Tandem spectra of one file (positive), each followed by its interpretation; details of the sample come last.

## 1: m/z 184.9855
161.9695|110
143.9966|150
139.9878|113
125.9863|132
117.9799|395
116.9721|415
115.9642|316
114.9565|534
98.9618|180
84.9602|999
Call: Likely inorganic or metal-containing ion. Elutes at 295 s.

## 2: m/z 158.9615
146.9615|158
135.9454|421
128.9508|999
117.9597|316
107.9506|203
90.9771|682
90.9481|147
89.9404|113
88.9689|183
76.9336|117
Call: Likely inorganic or metal-containing ion. Elutes at 299 s.

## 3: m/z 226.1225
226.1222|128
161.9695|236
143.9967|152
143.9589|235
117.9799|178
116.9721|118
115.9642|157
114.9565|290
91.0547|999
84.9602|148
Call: Ion formula C15H16NO+; adduct and structure open. Some main peaks are unassigned, so the spectrum may be mixed. Elutes at 302 s.

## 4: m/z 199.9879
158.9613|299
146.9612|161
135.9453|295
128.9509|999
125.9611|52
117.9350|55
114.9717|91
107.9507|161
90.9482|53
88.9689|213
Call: Likely inorganic or metal-containing ion. Elutes at 305 s.

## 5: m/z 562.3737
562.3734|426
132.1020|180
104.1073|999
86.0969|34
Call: Fragment formulas: 132.1020 C6H14NO2+, 104.1073 C5H14NO+. [M+H]+ of C32H51NO7; a weak lead is LDGCC 22:6, CCC=CCC=CCC=CCC=CCC=CCC=CCCC(=O)OCC(O)COC(OCC[N+](C)(C)C)C(=O)[O-] or something close to it. Elutes at 312 s.
Ranked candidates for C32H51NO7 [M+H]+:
- 67% LDGCC 22:6, CCC=CCC=CCC=CCC=CCC=CCC=CCCC(=O)OCC(O)COC(OCC[N+](C)(C)C)C(=O)[O-]
- 3% CCC=CCC=CCC=CCC=CCC=CCC=CCCC(=O)OC(CO)COC(OCC[N+](C)(C)C)C(=O)[O-] (in silico)
- 30% other

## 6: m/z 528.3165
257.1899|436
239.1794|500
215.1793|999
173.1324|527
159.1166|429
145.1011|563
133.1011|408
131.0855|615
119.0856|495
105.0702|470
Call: Tentative composition C27H46NO9+. Elutes at 315 s.

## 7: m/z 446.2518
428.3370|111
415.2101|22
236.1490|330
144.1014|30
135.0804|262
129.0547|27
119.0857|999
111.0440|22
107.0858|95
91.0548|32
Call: Tentative composition C25H36NO6+. A better scan would help confirm this. Elutes at 319 s.

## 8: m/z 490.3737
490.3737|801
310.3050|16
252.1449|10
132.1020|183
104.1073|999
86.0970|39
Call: Main product ions: 132.1020 C6H14NO2+, 104.1073 C5H14NO+. Likely LDGCC 16:0, CCCCCCCCCCCCCCCC(=O)OCC(O)COC(OCC[N+](C)(C)C)C(=O)[O-] or a close isomer (C26H51NO7, [M+H]+). Elutes at 325 s.
Ranked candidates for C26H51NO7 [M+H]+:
- 84% LDGCC 16:0, CCCCCCCCCCCCCCCC(=O)OCC(O)COC(OCC[N+](C)(C)C)C(=O)[O-]
- 16% other

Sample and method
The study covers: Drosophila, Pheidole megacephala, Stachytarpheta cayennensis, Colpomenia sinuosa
Acquired on: Q Exactive
Sample: method: C18 reverse phase, positive mode, Q Exactive; extract: methanol-water (4:1); latitude and longitude as deposited: 21.64 N, 158.07 W; material: insect
Data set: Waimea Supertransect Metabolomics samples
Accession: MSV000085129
